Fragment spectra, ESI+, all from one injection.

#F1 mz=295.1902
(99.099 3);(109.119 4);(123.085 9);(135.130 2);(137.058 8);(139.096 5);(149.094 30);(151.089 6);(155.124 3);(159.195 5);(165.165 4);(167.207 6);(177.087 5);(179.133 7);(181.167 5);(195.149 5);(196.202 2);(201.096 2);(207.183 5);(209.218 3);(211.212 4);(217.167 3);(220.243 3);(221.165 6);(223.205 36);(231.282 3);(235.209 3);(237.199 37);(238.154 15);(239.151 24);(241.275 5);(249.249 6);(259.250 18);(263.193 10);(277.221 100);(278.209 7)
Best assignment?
Tentative composition C17H27O4+. A better scan would help confirm this. Some main peaks are unassigned, so the spectrum may be mixed. Eluted at 590 s.

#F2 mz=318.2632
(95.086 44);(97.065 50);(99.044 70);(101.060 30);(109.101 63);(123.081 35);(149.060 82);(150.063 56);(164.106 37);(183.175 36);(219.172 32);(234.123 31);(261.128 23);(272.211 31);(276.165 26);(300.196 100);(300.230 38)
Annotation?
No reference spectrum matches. No formula scored well. Fragments with one fitting formula: 109.101 C8H13+, 101.060 C5H9O2+, 99.044 C5H7O2+, 95.086 C7H11+. Eluted at 607 s.

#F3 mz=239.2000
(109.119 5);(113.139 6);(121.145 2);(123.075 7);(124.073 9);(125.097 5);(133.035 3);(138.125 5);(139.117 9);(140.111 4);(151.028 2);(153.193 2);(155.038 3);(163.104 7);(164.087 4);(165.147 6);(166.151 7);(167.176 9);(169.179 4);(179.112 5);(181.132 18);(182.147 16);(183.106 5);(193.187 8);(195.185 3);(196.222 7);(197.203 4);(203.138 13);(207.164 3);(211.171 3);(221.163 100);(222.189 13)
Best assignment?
Tentative composition C15H27O2+. A better scan would help confirm this. Some main peaks are unassigned, so the spectrum may be mixed. Eluted at 589 s.

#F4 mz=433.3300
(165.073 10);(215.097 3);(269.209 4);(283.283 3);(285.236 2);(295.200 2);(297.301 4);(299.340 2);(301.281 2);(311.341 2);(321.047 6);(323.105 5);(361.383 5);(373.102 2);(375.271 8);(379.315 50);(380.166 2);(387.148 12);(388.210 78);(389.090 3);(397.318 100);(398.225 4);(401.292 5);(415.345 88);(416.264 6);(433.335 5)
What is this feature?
Composition C27H45O4+; not identified further. A better scan would help confirm this. Some main peaks are unassigned, so the spectrum may be mixed. Eluted at 620 s.

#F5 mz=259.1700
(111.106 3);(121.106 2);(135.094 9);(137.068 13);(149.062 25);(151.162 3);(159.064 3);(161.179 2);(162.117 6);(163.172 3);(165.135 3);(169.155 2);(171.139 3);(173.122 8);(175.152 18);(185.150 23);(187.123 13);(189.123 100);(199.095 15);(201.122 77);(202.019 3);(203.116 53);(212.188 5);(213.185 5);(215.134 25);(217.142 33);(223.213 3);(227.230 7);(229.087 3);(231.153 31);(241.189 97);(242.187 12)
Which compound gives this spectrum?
Composition C17H23O2+; not identified further. A better scan would help confirm this. Some main peaks are unassigned, so the spectrum may be mixed. Eluted at 616 s.

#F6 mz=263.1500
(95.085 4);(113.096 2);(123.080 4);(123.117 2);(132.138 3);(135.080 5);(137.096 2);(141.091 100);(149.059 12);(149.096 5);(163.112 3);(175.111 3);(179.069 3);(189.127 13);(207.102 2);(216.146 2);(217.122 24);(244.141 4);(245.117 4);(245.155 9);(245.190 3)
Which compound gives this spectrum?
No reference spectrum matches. Ranked ion formulas (unconfirmed): C13H19N4O2+ (81% of fragment height). Eluted at 605 s.

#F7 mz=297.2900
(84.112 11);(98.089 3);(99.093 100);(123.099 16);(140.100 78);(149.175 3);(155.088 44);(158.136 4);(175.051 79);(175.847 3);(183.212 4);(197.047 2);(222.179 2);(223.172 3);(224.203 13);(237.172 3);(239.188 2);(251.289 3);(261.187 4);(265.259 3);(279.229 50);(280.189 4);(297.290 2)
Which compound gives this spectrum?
Composition C18H37N2O+; not identified further. A better scan would help confirm this. Some main peaks are unassigned, so the spectrum may be mixed. Eluted at 609 s.

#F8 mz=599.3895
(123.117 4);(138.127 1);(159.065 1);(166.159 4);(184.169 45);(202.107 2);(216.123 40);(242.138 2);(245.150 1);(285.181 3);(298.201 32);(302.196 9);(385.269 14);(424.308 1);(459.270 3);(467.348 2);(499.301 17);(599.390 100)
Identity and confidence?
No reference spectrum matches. Ranked ion formulas (unconfirmed): C31H55N2O9+ (100% of fragment height). Fragments with one fitting formula: 166.159 C11H20N+, 123.117 C9H15+. Eluted at 610 s.

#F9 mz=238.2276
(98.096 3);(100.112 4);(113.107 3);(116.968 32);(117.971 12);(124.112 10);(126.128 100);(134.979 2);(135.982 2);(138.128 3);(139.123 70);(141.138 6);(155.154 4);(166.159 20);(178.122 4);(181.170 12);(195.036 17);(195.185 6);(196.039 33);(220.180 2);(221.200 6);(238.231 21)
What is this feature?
Tentative composition C14H28N3+. Eluted at 618 s.
Assigned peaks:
- 124.112: C8H14N+ loss of C6H14N2
- 126.128: C8H16N+ loss of C6H12N2
- 139.123: C8H15N2+ loss of C6H13N
- 141.138: C8H17N2+ loss of C6H11N
- 155.154: C9H19N2+ loss of C5H9N
- 166.159: C11H20N+ loss of C3H8N2
- 181.170: C11H21N2+ loss of C3H7N
- 195.185: C12H23N2+ loss of C2H5N
- 221.200: C14H25N2+ loss of NH3

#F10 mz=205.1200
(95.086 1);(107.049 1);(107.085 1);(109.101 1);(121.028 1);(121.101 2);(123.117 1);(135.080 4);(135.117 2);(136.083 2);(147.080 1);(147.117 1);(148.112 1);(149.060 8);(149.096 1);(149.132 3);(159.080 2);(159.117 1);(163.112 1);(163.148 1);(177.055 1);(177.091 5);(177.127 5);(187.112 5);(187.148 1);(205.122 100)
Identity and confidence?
Ion C13H17O2+, likely [M+H]+ of C13H16O2; structure open. Eluted at 626 s.
Assigned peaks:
- 95.086: C7H11+ loss of C6H6O2
- 107.049: C7H7O+ loss of C6H10O
- 107.085: C8H11+ loss of C5H6O2
- 109.101: C8H13+ loss of C5H4O2
- 121.028: C7H5O2+ loss of C6H12
- 121.101: C9H13+ loss of C4H4O2
- 123.117: C9H15+ loss of C4H2O2
- 135.080: C9H11O+ loss of C4H6O
- 135.117: C10H15+ loss of C3H2O2
- 147.080: C10H11O+ loss of C3H6O
- 147.117: C11H15+ loss of C2H2O2
- 149.060: C9H9O2+ loss of C4H8
- 149.096: C10H13O+ loss of C3H4O
- 149.132: C11H17+ loss of C2O2
- 159.080: C11H11O+ loss of C2H6O
- 159.117: C12H15+ loss of CH2O2
- 163.112: C11H15O+ loss of C2H2O
- 177.091: C11H13O2+ loss of C2H4
- 177.127: C12H17O+ loss of CO
- 187.112: C13H15O+ loss of H2O
- 205.122: C13H17O2+ (precursor)

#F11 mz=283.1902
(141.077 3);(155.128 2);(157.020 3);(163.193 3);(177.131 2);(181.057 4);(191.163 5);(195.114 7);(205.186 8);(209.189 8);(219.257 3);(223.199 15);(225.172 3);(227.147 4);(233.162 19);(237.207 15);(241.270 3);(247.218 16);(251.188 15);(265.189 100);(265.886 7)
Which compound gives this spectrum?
Tentative composition C16H27O4+. A better scan would help confirm this. Some main peaks are unassigned, so the spectrum may be mixed. Eluted at 624 s.

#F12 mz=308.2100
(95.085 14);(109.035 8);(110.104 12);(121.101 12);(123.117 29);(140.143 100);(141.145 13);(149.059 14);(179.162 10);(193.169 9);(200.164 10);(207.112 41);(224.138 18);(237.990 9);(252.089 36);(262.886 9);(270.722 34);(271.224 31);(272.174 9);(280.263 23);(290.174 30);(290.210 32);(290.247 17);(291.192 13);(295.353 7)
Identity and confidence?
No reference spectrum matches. No formula scored well. Fragments with one fitting formula: 140.143 C9H18N+, 123.117 C9H15+, 121.101 C9H13+, 95.085 C7H11+. Eluted at 594 s.

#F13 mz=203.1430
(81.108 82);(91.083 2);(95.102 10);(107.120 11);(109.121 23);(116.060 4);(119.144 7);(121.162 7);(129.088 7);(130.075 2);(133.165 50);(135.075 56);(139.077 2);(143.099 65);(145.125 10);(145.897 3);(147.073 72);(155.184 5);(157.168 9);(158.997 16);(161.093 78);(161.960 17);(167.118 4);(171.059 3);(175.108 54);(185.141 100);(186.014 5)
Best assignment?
Composition C14H19O+; not identified further. A better scan would help confirm this. Some main peaks are unassigned, so the spectrum may be mixed. Eluted at 606 s.

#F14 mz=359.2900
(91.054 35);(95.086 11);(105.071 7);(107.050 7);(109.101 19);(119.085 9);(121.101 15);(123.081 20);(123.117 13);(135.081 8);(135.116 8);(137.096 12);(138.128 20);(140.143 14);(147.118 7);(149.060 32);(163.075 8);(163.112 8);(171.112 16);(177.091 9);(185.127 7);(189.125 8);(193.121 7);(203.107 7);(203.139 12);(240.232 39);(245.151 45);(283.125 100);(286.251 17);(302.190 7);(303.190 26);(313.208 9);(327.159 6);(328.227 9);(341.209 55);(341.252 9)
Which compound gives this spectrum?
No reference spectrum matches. No formula scored well. Fragments with one fitting formula: 140.143 C9H18N+, 138.128 C9H16N+, 135.116 C10H15+, 135.081 C9H11O+, 123.117 C9H15+, 123.081 C8H11O+, 121.101 C9H13+, 119.085 C9H11+, 109.101 C8H13+, 107.050 C7H7O+, 105.071 C8H9+, 95.086 C7H11+, 91.054 C7H7+. Possible markers: 91.054 (benzyl or tropylium). Eluted at 621 s.

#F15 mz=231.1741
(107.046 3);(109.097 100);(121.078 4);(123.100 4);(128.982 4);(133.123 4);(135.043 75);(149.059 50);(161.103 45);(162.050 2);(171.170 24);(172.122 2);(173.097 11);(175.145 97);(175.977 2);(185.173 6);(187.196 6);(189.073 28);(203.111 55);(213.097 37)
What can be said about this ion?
Composition C16H23O+; not identified further. A better scan would help confirm this. Some main peaks are unassigned, so the spectrum may be mixed. Eluted at 601 s.

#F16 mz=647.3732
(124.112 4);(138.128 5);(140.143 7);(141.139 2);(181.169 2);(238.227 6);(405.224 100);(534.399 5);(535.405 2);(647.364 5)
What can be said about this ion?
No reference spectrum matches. No formula scored well. Fragments with one fitting formula: 140.143 C9H18N+, 138.128 C9H16N+. Eluted at 596 s.

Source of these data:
Species: Homo sapiens
Mass spectrometer: LTQ Orbitrap Velos
Treatment: icMERS-CoV infection
Time: 0 h
Material: primary human airway epithelial cells
Method: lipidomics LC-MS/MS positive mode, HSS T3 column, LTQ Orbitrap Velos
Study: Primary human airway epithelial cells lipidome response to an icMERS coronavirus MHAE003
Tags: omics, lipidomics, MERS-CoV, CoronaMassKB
